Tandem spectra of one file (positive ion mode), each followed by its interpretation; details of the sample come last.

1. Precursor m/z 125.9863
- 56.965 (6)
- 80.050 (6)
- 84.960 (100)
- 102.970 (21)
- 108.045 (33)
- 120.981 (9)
Reads as calcium adduct ion (CaC3H4NO2+). Estimated probability 0.65. Observed at 3.4 min.

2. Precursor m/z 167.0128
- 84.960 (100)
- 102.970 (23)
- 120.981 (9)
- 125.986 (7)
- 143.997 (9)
Reads as inorganic or metal-containing ion. Estimated probability 0.80. Observed at 3.5 min.

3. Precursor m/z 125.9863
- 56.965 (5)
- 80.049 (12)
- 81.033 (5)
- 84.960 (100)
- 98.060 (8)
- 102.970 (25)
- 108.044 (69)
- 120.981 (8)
Reads as calcium adduct ion (CaC3H4NO2+). Estimated probability 0.65. Observed at 3.5 min.

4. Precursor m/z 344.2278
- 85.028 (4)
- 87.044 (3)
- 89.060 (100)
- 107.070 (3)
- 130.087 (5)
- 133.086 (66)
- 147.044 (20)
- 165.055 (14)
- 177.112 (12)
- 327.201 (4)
[M+NH4]+ of C14H30O8, probably heptaethylene glycol, OCCOCCOCCOCCOCCOCCOCCO. Class: Organooxygen compounds. Estimated probability 0.79. Observed at 3.8 min.
Ranked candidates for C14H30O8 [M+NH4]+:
- heptaethylene glycol, OCCOCCOCCOCCOCCOCCOCCO: 79%
- something else: 21%
Assigned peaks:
- m/z 89.060 C4H9O2+ (piece *CCOCCO)
- m/z 133.086 C6H13O3+ (piece *CCOCCOCCO)
- m/z 147.044 C9H7O2+ (loss of C5H27NO6)
- m/z 165.055 C9H9O3+ (loss of C5H25NO5)
- m/z 177.112 C8H17O4+ (piece *CCOCCOCCOCCO)

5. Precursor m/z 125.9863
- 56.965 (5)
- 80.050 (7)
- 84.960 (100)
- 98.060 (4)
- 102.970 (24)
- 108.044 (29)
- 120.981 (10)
Reads as calcium adduct ion (CaC3H4NO2+). Estimated probability 0.65. Observed at 3.5 min.

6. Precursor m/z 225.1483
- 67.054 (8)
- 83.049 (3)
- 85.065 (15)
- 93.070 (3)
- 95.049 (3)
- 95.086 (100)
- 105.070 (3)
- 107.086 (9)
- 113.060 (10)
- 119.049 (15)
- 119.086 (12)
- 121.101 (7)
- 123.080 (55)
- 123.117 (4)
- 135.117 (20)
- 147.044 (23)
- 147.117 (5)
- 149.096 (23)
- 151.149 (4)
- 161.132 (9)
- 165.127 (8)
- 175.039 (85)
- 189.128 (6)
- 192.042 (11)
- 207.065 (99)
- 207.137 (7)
C13H21O3+; most likely C13H20O3 as [M+H]+. No structure assigned. A better scan would help confirm this. Estimated probability 0.86. Observed at 4.2 min.
Assigned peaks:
- m/z 67.054 C5H7+ (loss of C8H14O3)
- m/z 85.065 C5H9O+ (loss of C8H12O2)
- m/z 95.086 C7H11+ (loss of C6H10O3)
- m/z 107.086 C8H11+ (loss of C5H10O3)
- m/z 113.060 C6H9O2+ (loss of C7H12O)
- m/z 119.049 C8H7O+ (loss of C5H14O2)
- m/z 119.086 C9H11+ (loss of C4H10O3)
- m/z 121.101 C9H13+ (loss of C4H8O3)
- m/z 123.080 C8H11O+ (loss of C5H10O2)
- m/z 123.117 C9H15+ (loss of C4H6O3)
- m/z 135.117 C10H15+ (loss of C3H6O3)
- m/z 147.117 C11H15+ (loss of C2H6O3)
- m/z 149.096 C10H13O+ (loss of C3H8O2)
- m/z 151.149 C11H19+ (loss of C2H2O3)
- m/z 161.132 C12H17+ (loss of CH2O2 + H2O)
- m/z 165.127 C11H17O+ (loss of C2H4O2)
- m/z 189.128 C13H17O+ (loss of 2 H2O)
- m/z 207.137 C13H19O2+ (loss of H2O)

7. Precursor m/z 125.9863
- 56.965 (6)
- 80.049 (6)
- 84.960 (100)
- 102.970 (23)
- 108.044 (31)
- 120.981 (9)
Reads as calcium adduct ion (CaC3H4NO2+). Estimated probability 0.65. Observed at 3.6 min.

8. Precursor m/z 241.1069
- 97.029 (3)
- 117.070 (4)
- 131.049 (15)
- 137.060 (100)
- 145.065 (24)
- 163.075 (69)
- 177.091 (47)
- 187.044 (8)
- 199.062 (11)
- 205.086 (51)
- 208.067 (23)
Tentatively 4-hydroxy-5-(4-hydroxy-3-methoxyphenyl)pentanoic acid, COc1cc(CC(O)CCC(=O)O)ccc1O or a related isomer (C12H16O5, [M+H]+). Estimated probability 0.50. Observed at 3.5 min.
Ranked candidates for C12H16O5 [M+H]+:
- 4-hydroxy-5-(4-hydroxy-3-methoxyphenyl)pentanoic acid, COc1cc(CC(O)CCC(=O)O)ccc1O: 39%
- 3-hydroxy-5-(4-hydroxy-3-methoxyphenyl)pentanoic acid, COc1cc(CCC(O)CC(=O)O)ccc1O: 7%
- something else: 54%
Assigned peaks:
- m/z 131.049 C9H7O+ (loss of C3H10O4)
- m/z 137.060 C8H9O2+ (loss of C4H8O3)
- m/z 145.065 C10H9O+ (loss of C2H8O4)
- m/z 163.075 C10H11O2+ (loss of C2H6O3)
- m/z 177.091 C11H13O2+ (loss of CH2O2 + H2O)
- m/z 205.086 C12H13O3+ (loss of 2 H2O)

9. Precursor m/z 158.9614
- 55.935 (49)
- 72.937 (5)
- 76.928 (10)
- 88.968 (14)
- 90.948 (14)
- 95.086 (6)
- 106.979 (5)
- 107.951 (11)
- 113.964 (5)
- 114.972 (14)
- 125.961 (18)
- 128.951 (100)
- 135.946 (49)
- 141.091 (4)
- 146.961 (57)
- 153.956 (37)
Reads as inorganic or metal-containing ion. Estimated probability 0.80. Observed at 3.3 min.

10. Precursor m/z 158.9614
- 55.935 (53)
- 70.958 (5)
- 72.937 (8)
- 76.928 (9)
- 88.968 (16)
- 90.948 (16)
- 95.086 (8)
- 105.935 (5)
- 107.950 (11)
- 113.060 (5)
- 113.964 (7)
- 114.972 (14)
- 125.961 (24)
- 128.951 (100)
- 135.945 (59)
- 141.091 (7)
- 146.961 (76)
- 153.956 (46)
Reads as inorganic or metal-containing ion. Estimated probability 0.80. Observed at 3.4 min.

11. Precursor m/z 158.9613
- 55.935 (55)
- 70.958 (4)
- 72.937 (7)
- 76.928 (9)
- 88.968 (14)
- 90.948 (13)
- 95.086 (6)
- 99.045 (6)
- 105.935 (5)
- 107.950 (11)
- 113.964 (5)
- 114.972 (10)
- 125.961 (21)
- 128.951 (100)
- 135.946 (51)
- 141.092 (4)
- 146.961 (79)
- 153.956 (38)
Reads as inorganic or metal-containing ion. Estimated probability 0.80. Observed at 3.3 min.

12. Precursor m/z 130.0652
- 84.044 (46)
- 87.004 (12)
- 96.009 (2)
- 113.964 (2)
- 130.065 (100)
Ion formula probably C9H8N+. Observed at 3.6 min.

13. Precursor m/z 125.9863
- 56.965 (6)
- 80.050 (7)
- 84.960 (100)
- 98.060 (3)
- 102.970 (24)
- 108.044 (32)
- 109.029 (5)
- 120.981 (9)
Reads as calcium adduct ion (CaC3H4NO2+). Estimated probability 0.65. Observed at 3.7 min.

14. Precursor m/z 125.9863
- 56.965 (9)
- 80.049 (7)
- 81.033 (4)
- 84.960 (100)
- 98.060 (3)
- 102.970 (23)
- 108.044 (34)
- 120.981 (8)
Reads as calcium adduct ion (CaC3H4NO2+). Estimated probability 0.65. Observed at 4.1 min.

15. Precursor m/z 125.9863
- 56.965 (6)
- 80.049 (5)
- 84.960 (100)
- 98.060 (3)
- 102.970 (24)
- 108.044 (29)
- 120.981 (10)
Reads as calcium adduct ion (CaC3H4NO2+). Estimated probability 0.65. Observed at 3.3 min.

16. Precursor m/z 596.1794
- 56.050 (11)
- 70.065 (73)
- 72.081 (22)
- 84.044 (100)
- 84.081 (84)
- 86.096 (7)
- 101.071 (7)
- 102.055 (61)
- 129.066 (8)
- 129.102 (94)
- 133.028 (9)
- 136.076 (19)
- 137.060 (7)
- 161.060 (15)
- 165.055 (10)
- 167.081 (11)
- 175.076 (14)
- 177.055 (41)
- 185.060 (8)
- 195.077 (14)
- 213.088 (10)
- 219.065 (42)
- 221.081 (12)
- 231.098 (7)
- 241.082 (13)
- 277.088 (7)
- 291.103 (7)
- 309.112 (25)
Small ions: 137.060 C8H9O2+, 136.076 C8H10NO+, 129.102 C6H13N2O+, 129.066 C5H9N2O2+, 102.055 C4H8NO2+, 101.071 C4H9N2O+, 86.096 C5H12N+, 84.081 C5H10N+, 84.044 C4H6NO+, 72.081 C4H10N+, 70.065 C4H8N+, 56.050 C3H6N+. Observed at 4.0 min.

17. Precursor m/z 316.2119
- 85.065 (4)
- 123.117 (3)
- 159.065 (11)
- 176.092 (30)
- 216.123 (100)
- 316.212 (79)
[M+H]+ of C16H29NO5; best candidate, uncertain: COC(=O)CCC(=O)OCCN1C(C)(C)CC(O)CC1(C)C. Estimated probability 0.66. Observed at 3.3 min.
Ranked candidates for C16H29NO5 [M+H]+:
- COC(=O)CCC(=O)OCCN1C(C)(C)CC(O)CC1(C)C: 66%
- C=C(CC(=O)OC)OOCCN1C(C)(C)CC(O)CC1(C)C: 6%
- COC(=O)CCC(=O)OCCN1C(C)(C)CCC(O)C1(C)C: 3%
- something else: 25%
Assigned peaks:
- m/z 159.065 C7H11O4+ (loss of C9H19NO)
- m/z 176.092 C7H14NO4+ (loss of C9H16O)
- m/z 216.123 C10H18NO4+ (loss of C6H12O)
- m/z 316.212 precursor

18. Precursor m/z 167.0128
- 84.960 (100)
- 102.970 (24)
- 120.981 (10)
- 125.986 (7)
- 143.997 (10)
Reads as inorganic or metal-containing ion. Estimated probability 0.80. Observed at 3.6 min.

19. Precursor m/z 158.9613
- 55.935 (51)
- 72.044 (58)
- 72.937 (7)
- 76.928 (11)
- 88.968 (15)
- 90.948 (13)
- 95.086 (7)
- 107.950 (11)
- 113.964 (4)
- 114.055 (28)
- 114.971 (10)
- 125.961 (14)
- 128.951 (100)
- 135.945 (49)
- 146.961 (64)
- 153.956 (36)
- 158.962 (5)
Reads as iron adduct ion (FeC3H5NO3+). Estimated probability 0.97. Observed at 3.6 min.

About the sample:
Source: Arabidopsis thaliana
Acquired on: Q Exactive
Genotype: tt4-2 mutant expressing kava SPS1
Data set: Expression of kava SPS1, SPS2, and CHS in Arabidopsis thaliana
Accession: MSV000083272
